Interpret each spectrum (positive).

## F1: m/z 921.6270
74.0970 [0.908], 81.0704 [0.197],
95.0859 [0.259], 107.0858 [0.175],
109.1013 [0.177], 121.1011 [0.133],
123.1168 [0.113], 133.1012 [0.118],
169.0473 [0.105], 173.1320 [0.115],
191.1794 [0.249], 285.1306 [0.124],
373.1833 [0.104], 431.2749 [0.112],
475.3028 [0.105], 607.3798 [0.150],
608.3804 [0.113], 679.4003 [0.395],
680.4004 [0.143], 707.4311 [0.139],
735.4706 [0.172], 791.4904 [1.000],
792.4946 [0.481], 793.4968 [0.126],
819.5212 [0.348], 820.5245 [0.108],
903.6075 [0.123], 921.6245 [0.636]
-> Low-mass fragments fit 109.1013 C8H13+, 107.0858 C8H11+, 95.0859 C7H11+, 81.0704 C6H9+, 74.0970 C4H12N+. tR 652 s.

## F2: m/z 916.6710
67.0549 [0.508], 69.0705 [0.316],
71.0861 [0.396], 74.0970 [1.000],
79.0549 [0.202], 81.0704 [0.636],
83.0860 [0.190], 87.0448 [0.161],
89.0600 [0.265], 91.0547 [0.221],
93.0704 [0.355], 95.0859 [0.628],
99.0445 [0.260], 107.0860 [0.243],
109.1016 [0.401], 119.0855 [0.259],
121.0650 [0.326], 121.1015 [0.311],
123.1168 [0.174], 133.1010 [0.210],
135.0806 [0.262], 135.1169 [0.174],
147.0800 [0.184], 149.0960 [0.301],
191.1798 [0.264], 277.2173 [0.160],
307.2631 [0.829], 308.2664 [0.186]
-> Low-mass fragments fit 135.0806 C9H11O+, 121.0650 C8H9O+, 119.0855 C9H11+, 109.1016 C8H13+, 107.0860 C8H11+, 99.0445 C5H7O2+, 95.0859 C7H11+, 93.0704 C7H9+, 91.0547 C7H7+, 89.0600 C4H9O2+, 83.0860 C6H11+, 81.0704 C6H9+, 74.0970 C4H12N+. tR 653 s.

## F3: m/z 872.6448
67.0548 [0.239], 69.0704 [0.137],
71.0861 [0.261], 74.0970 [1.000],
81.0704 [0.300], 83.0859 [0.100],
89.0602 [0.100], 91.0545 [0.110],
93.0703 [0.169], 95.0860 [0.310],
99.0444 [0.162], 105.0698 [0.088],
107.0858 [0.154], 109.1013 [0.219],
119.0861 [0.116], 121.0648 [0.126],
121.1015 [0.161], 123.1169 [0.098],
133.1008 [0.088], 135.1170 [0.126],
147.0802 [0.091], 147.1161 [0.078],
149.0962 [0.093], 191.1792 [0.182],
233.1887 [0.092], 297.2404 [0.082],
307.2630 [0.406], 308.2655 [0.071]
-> Low-mass fragments fit 147.0802 C10H11O+, 121.0648 C8H9O+, 119.0861 C9H11+, 109.1013 C8H13+, 107.0858 C8H11+, 105.0698 C8H9+, 99.0444 C5H7O2+, 95.0860 C7H11+, 93.0703 C7H9+, 91.0545 C7H7+, 89.0602 C4H9O2+, 83.0859 C6H11+, 81.0704 C6H9+, 74.0970 C4H12N+, 69.0704 C5H9+. tR 653 s.

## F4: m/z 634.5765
57.0705 [0.136] (C4H9+), 67.0548 [0.049] (C5H7+),
69.0703 [0.080] (C5H9+), 71.0860 [0.050] (C5H11+),
74.0970 [0.685] (C4H12N+), 81.0705 [0.153] (C6H9+),
83.0860 [0.070] (C6H11+), 93.0702 [0.062] (C7H9+),
95.0859 [0.209] (C7H11+), 97.1013 [0.057] (C7H13+),
105.0700 [0.052] (C8H9+), 107.0857 [0.087] (C8H11+),
109.1015 [0.156] (C8H13+), 119.0856 [0.061] (C9H11+),
121.1012 [0.127], 123.1169 [0.085],
133.1012 [0.067], 135.1165 [0.088],
145.1013 [0.044], 147.1168 [0.050],
149.1324 [0.116] (C11H17+), 159.1163 [0.044],
163.1481 [0.089] (C12H19+), 173.1321 [0.049],
191.1794 [1.000] (C14H23+), 192.1830 [0.151],
217.1944 [0.083] (C16H25+), 235.2054 [0.116] (C16H27O+)
-> Tentative composition C40H76NO4+. Confidence 0.57. tR 654 s.

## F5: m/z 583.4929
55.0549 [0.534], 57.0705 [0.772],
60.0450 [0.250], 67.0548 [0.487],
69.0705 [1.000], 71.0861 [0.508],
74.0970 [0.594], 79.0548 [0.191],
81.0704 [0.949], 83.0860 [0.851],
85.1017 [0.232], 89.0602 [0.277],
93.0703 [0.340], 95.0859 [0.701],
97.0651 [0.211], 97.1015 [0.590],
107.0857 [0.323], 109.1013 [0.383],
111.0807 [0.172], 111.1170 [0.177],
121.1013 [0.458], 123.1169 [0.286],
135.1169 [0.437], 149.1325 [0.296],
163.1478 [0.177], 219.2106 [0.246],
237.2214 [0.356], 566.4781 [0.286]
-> Low-mass fragments fit 149.1325 C11H17+, 111.1170 C8H15+, 111.0807 C7H11O+, 109.1013 C8H13+, 107.0857 C8H11+, 97.1015 C7H13+, 97.0651 C6H9O+, 95.0859 C7H11+, 93.0703 C7H9+, 89.0602 C4H9O2+, 85.1017 C6H13+, 83.0860 C6H11+, 81.0704 C6H9+, 79.0548 C6H7+. tR 654 s.

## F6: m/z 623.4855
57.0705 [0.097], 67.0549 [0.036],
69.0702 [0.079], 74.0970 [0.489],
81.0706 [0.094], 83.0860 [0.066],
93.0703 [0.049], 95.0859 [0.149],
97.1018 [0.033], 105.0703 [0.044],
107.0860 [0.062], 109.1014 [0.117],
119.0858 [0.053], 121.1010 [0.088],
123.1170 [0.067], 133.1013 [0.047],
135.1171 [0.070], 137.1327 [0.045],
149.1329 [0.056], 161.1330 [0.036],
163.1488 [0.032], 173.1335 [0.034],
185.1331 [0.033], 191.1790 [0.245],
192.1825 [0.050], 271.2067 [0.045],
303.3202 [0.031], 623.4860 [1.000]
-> Ion formula C40H64NO4+; adduct and structure open. The selected precursor is its M+1 isotope peak. Confidence 0.97. tR 655 s.

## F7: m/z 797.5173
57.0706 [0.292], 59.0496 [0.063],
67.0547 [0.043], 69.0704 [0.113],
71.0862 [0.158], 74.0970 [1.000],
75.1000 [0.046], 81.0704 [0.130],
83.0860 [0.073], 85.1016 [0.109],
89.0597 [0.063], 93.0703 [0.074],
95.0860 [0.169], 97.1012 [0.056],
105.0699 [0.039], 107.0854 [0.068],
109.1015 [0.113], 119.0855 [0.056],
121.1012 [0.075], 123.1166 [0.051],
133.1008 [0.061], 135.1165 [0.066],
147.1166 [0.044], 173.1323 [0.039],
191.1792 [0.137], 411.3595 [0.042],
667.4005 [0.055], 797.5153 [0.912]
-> Low-mass fragments fit 119.0855 C9H11+, 109.1015 C8H13+, 107.0854 C8H11+, 97.1012 C7H13+, 95.0860 C7H11+, 93.0703 C7H9+, 89.0597 C4H9O2+, 85.1016 C6H13+, 83.0860 C6H11+, 81.0704 C6H9+, 69.0704 C5H9+, 59.0496 C3H7O+. tR 655 s.

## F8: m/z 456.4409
55.0548 [0.112] (C4H7+), 57.0706 [0.203] (C4H9+),
60.0450 [0.647] (C2H6NO+), 67.0549 [0.220] (C5H7+),
69.0705 [0.309] (C5H9+), 70.0657 [0.148] (C4H8N+),
71.0861 [0.140] (C5H11+), 74.0969 [0.251] (C4H12N+),
81.0703 [0.328] (C6H9+), 83.0861 [0.201] (C6H11+),
95.0859 [0.446] (C7H11+), 97.1015 [0.122] (C7H13+),
107.0856 [0.066] (C8H11+), 109.1015 [0.239] (C8H13+),
123.1172 [0.099], 212.2373 [0.123] (C14H30N+),
214.2166 [0.638] (C13H28NO+), 215.2207 [0.091],
224.2372 [0.620] (C15H30N+), 225.2416 [0.107],
242.2475 [0.810] (C15H32NO+), 243.2519 [0.139],
260.2568 [0.156], 261.1302 [0.051],
420.4217 [0.127] (C28H54NO+ (loss of 2 H2O)), 438.4302 [1.000] (C28H56NO2+ (loss of H2O)),
439.4337 [0.324], 440.4395 [0.070]
-> Likely the lipid Cer 28:0;O2 (C28H57NO3, [M+H]+). Confidence 0.84. tR 656 s.

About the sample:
Source given for the study: environmental samples
Instrument: Q Exactive HF
Study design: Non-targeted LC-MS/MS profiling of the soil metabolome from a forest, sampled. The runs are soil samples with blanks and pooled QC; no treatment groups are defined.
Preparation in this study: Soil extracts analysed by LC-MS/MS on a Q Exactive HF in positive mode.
Method: positive mode LC-MS/MS, Q Exactive HF
Setting: forest
Material: forest soil
Title: Tuebingen Forest Soil Meta-Metabolome
